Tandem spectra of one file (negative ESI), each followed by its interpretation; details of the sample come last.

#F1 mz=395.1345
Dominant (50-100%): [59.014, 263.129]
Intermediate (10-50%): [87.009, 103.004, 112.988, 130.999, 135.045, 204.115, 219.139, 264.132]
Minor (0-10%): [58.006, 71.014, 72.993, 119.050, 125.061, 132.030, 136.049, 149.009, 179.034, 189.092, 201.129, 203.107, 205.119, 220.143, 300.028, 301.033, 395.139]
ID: Likely formula C19H24O9 ([M-H]-, ion C19H23O9-). Class: Prenol lipids. Collision energy 27.5.
Peak assignments: m/z 395.139 C19H23O9- (precursor); m/z 219.139 C14H19O2-; m/z 204.115 C13H16O2-•; m/z 203.107 C13H15O2-; m/z 201.129 C14H17O-; m/z 135.045 C8H7O2-; m/z 130.999 C4H3O5-; m/z 112.988 C4HO4-; m/z 103.004 C3H3O4-; m/z 87.009 C3H3O3-; m/z 72.993 C2HO3-; m/z 59.014 C2H3O2-

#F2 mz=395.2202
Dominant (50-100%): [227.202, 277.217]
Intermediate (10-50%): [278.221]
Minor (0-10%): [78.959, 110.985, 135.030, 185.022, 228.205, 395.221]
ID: Ion formula probably C18H36O7P-. Collision energy 27.5.
Peak assignments: m/z 395.221 C18H36O7P- (precursor); m/z 227.202 C14H27O2-; m/z 78.959 O3P-
Candidates for C18H37O7P [M-H]-, with the chance of each: (2-methoxy-3-phosphonooxypropyl) tetradecanoate, CCCCCCCCCCCCCC(=O)OCC(COP(=O)(O)O)OC: 25%; other: 75%

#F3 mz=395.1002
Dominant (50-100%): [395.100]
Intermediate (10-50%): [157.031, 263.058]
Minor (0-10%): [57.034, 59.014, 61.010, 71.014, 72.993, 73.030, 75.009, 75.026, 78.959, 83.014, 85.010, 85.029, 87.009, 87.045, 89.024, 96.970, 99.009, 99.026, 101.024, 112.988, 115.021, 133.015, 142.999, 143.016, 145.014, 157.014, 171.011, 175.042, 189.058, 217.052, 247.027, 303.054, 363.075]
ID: Mass differences fit CH4O to 363.075, C5H8O4 to 263.058. By mass alone: 142.999 C5H3O5-, 101.024 C4H5O3-, 99.009 C4H3O3-, 89.024 C3H5O3-, 87.045 C4H7O2-, 87.009 C3H3O3-, 85.029 C4H5O2-, 83.014 C4H3O2-, 75.009 C2H3O3-, 73.030 C3H5O2-, 72.993 C2HO3-, 71.014 C3H3O2-, 59.014 C2H3O2-, 57.034 C3H5O-. Commonly read as 89.024 (lactate), though other structures fit. Collision energy 27.5.

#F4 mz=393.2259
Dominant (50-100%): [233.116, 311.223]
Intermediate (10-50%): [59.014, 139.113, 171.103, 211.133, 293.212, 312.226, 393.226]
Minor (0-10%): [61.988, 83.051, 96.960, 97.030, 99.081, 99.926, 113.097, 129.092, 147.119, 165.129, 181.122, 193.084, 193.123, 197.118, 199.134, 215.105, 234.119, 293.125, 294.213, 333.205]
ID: By mass alone: 139.113 C9H15O-, 59.014 C2H3O2-. Collision energy 27.5.

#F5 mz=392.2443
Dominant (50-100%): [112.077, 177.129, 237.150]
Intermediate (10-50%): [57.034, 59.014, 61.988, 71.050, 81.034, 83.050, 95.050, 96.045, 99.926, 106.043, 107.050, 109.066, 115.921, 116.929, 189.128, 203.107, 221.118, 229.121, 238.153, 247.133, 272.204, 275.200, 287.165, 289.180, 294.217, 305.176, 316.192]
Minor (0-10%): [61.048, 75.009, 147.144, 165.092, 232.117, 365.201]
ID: Ion formula probably C22H34NO5-. Collision energy 27.5.
Peak assignments: m/z 305.176 C18H25O4-; m/z 287.165 C18H23O3-; m/z 237.150 C14H21O3-; m/z 203.107 C13H15O2-; m/z 189.128 C13H17O-; m/z 177.129 C12H17O-; m/z 165.092 C10H13O2-; m/z 112.077 C6H10NO-; m/z 109.066 C7H9O-; m/z 107.050 C7H7O-; m/z 106.043 C7H6O-•; m/z 96.045 C5H6NO-; m/z 95.050 C6H7O-; m/z 83.050 C5H7O-; m/z 81.034 C5H5O-; m/z 75.009 C2H3O3-; m/z 71.050 C4H7O-; m/z 59.014 C2H3O2-; m/z 57.034 C3H5O-

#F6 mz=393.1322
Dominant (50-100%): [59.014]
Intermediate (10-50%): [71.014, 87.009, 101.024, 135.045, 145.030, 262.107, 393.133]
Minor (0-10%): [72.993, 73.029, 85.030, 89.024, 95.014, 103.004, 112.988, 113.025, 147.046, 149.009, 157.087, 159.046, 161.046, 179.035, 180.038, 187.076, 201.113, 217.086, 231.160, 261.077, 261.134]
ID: By mass alone: 113.025 C5H5O3-, 103.004 C3H3O4-, 101.024 C4H5O3-, 89.024 C3H5O3-, 87.009 C3H3O3-, 73.029 C3H5O2-, 71.014 C3H3O2-, 59.014 C2H3O2-. Collision energy 27.5.

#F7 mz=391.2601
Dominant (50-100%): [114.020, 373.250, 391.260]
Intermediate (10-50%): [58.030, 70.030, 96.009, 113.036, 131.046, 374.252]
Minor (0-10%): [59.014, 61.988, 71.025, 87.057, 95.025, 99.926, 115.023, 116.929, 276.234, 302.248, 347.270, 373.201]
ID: Likely formula C22H36N2O4 ([M-H]-, ion C22H35N2O4-). Collision energy 27.5.
Peak assignments: m/z 391.260 C22H35N2O4- (precursor); m/z 276.234 C18H30NO-; m/z 131.046 C4H7N2O3-; m/z 114.020 C4H4NO3-; m/z 113.036 C4H5N2O2-; m/z 96.009 C4H2NO2-; m/z 87.057 C3H7N2O-; m/z 71.025 C2H3N2O-; m/z 70.030 C3H4NO-; m/z 58.030 C2H4NO-

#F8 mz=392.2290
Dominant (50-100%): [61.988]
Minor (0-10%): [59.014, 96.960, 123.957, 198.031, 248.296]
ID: By mass alone: 59.014 C2H3O2-. Tentative formulas, best first: C18H34NO8- (63% of fragment height). Collision energy 27.5.

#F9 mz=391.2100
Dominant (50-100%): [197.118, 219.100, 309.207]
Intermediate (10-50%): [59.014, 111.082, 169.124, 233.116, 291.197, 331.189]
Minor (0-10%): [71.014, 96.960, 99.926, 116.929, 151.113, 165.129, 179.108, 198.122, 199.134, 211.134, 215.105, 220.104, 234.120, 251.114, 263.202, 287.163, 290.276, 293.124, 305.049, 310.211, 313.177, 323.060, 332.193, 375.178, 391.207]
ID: Mass differences fit C2H4O2 to 331.189. By mass alone: 169.124 C10H17O2-, 165.129 C11H17O-, 111.082 C7H11O-, 59.014 C2H3O2-. Collision energy 27.5.

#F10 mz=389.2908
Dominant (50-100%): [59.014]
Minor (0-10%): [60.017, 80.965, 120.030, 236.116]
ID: Likely formula C21H42O6 ([M-H]-, ion C21H41O6-). Collision energy 27.5.
Peak assignments: m/z 59.014 C2H3O2-

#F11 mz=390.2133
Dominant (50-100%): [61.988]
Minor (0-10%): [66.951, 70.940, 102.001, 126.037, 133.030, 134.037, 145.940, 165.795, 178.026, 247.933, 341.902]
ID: Tentative formulas, best first: C18H32NO8- (38% of fragment height). Collision energy 27.5.

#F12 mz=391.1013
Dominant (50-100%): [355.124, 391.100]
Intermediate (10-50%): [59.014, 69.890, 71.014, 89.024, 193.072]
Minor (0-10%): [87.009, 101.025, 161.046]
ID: Mass differences fit HCl to 355.124. By mass alone: 161.046 C6H9O5-, 101.025 C4H5O3-, 89.024 C3H5O3-, 87.009 C3H3O3-, 71.014 C3H3O2-, 59.014 C2H3O2-. Collision energy 27.5.

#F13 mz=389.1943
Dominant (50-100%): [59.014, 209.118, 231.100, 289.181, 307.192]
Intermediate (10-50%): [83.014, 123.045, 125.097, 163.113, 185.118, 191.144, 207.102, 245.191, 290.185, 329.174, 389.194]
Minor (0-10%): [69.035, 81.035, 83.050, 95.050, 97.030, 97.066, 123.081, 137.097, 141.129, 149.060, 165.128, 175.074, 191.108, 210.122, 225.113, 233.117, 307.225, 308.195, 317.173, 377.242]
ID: Mass differences fit C2H4O2 to 329.174. By mass alone: 163.113 C11H15O-, 137.097 C9H13O-, 125.097 C8H13O-, 123.081 C8H11O-, 123.045 C7H7O2-, 97.066 C6H9O-, 95.050 C6H7O-, 83.014 C4H3O2-, 81.035 C5H5O-, 59.014 C2H3O2-. Collision energy 27.5.

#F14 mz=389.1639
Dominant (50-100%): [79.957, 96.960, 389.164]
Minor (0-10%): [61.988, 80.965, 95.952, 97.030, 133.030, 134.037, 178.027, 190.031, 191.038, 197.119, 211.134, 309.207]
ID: Likely formula C18H30O7S ([M-H]-, ion C18H29O7S-). Collision energy 27.5.
Peak assignments: m/z 389.164 C18H29O7S- (precursor); m/z 211.134 C12H19O3-; m/z 191.038 C7H11O4S-; m/z 96.960 HO4S-; m/z 80.965 HO3S-

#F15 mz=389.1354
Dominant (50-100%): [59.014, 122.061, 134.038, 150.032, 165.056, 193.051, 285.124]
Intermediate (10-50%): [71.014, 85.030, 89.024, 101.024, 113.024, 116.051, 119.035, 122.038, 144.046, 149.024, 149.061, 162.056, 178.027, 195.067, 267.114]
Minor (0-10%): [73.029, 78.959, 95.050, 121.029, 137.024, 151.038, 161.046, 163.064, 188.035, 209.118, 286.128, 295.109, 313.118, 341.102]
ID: By mass alone: 149.024 C8H5O3-, 144.046 C9H6NO-, 137.024 C7H5O3-, 122.061 C7H8NO-, 121.029 C7H5O2-, 119.035 C4H7O4-, 116.051 C8H6N-, 113.024 C5H5O3-, 101.024 C4H5O3-, 95.050 C6H7O-, 89.024 C3H5O3-, 85.030 C4H5O2-, 73.029 C3H5O2-, 71.014 C3H3O2-, 59.014 C2H3O2-. Commonly read as 113.024 (hexuronic acid or hexose fragment), 89.024 (lactate), though other structures fit. Collision energy 27.5.

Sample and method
Study organism: Pterocarpus macrocarpus
Acquired on: Q Exactive
Data set: Reference metabolome of Pterocarpus macrocarpus, several tissues, redundant spectra removed
